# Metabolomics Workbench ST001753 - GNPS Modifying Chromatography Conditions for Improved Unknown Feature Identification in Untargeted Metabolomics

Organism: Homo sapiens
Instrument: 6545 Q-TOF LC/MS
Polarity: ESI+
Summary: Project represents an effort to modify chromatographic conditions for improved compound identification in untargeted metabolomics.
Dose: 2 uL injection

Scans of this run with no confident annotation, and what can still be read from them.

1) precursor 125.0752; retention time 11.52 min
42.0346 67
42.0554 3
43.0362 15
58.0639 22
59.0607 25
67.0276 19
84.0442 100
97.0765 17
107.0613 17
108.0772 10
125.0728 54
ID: Unknown.

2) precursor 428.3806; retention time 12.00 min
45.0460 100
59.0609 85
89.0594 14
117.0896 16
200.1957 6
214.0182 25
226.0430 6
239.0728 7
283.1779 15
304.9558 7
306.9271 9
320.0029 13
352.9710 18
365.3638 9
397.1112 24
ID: Small ions: 89.0594 C4H9O2+, 59.0609 C2H7N2+.

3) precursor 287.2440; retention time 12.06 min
72.0784 3
85.0275 6 C4H5O2+
88.0774 9
95.8969 3
100.0755 82 C5H10NO+
112.1106 7
116.0691 15
147.0671 3
171.1485 100 C9H19N2O+
184.1689 15 C11H22NO+
185.0007 14
192.0292 4
228.1168 11
230.1040 9
270.0646 4
270.2796 7
ID: Tentatively N1,N12-Diacetylspermine, CC(=O)NCCCNCCCCNCCCNC(C)=O (C14H30N4O2, [M+H]+). Class: Carboximidic acids and derivatives.
Structure candidates for C14H30N4O2 [M+H]+, most likely first: N1,N12-Diacetylspermine, CC(=O)NCCCNCCCCNCCCNC(C)=O: 69%; not listed: 31%

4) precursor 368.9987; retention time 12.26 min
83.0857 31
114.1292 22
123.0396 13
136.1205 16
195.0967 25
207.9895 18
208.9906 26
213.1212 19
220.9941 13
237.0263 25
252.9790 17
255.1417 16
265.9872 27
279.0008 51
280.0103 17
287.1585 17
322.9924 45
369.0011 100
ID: Mass differences fit CH2O2 to 322.9924. Small ions: 83.0857 C6H11+.

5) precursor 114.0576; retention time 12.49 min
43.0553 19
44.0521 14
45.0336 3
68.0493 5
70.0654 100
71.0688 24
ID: Small ions: 43.0553 C3H7+.

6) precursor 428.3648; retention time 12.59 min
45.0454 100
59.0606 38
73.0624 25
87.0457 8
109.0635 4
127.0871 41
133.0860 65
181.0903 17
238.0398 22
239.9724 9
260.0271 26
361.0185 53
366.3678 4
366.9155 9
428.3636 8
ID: Small ions: 127.0871 C6H11N2O+, 59.0606 C2H7N2+.

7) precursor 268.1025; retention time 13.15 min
88.0384 20 C3H6NO2+
96.0433 16 C5H6NO+
102.0555 15 C4H8NO2+
118.0493 4 C4H8NO3+
122.0570 10
131.8382 4
138.0531 26
150.0536 23 C8H8NO2+
184.0571 28
205.0767 4
211.0652 9
232.0820 100 C9H14NO6+ loss of 2 H2O
232.1557 2
ID: Best ion formula, uncertain: C9H18NO8+.
Structure candidates for C9H17NO8 [M+H]+, most likely first: Neuraminic acid, NC1C(O)CC(O)(C(=O)O)OC1C(O)C(O)CO: 36%; 5-amino-4,6,7,8,9-pentahydroxy-2-oxononanoic acid, NC(C(O)CC(=O)C(=O)O)C(O)C(O)C(O)CO: 12%; not listed: 52%

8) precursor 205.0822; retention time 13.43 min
60.0790 13
70.0632 7
72.0811 61 C4H10N+
72.1067 2
84.0442 100 C4H6NO+
88.0740 17
116.0691 19
127.9790 11
130.0469 13
130.8462 2
132.9998 4
142.0496 3
ID: Best ion formula, uncertain: C7H13N2O5+. The call may need more than this one scan.

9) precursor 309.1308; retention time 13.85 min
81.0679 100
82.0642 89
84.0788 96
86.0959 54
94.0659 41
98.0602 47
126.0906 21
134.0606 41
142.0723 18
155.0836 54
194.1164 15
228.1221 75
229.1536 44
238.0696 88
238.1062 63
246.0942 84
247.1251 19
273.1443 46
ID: Small ions: 94.0659 C6H8N+, 86.0959 C5H12N+.

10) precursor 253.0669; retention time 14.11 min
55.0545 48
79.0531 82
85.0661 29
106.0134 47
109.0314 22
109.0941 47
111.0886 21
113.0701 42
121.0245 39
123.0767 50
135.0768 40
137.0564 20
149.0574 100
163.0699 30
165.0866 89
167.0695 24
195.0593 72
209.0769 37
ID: Mass differences fit CO2 to 209.0769, C5H8O4 to 121.0245. Small ions: 55.0545 C4H7+.

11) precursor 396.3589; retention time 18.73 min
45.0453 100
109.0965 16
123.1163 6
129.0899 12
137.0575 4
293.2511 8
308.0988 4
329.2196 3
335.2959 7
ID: Small ions: 123.1163 C9H15+. Formula candidates: C23H46N3O2+ (score 0.40, explains 64%).

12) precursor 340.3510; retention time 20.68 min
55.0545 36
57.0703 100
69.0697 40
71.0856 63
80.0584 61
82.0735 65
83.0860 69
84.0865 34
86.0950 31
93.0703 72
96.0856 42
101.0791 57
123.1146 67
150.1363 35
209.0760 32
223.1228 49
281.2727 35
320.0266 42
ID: Small ions: 93.0703 C7H9+, 83.0860 C6H11+, 71.0856 C5H11+, 69.0697 C5H9+, 57.0703 C4H9+, 55.0545 C4H7+.

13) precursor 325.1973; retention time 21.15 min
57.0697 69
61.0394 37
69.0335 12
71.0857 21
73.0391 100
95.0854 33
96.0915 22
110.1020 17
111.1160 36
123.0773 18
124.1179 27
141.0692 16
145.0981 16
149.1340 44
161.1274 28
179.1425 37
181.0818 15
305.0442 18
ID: Small ions: 141.0692 C11H9+, 111.1160 C8H15+, 95.0854 C7H11+, 73.0391 C2H5N2O+, 71.0857 C5H11+, 57.0697 C4H9+.

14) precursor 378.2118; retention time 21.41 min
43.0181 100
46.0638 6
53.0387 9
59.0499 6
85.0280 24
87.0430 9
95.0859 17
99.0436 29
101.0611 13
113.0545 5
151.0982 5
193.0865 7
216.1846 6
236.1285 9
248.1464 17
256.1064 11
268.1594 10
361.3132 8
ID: Small ions: 95.0859 C7H11+, 87.0430 C4H7O2+, 85.0280 C4H5O2+, 59.0499 C3H7O+, 53.0387 C4H5+, 43.0181 C2H3O+.

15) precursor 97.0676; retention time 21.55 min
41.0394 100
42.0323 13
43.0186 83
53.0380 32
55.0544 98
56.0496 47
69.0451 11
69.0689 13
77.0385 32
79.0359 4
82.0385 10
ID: Unknown.

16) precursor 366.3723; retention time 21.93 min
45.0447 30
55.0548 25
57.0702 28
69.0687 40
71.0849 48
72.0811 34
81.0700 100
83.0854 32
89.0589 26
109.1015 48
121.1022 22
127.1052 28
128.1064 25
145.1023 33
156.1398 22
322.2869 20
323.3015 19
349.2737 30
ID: Formula candidates: C24H48NO+ (score 0.65, explains 56%). The first would be C24H47NO as [M+H]+. Under C24H48NO+: main product ions: 128.1064 C7H14NO+, 121.1022 C9H13+, 109.1015 C8H13+, 83.0854 C6H11+, 81.0700 C6H9+, 72.0811 C4H10N+, 71.0849 C5H11+, 69.0687 C5H9+, 57.0702 C4H9+, 55.0548 C4H7+.
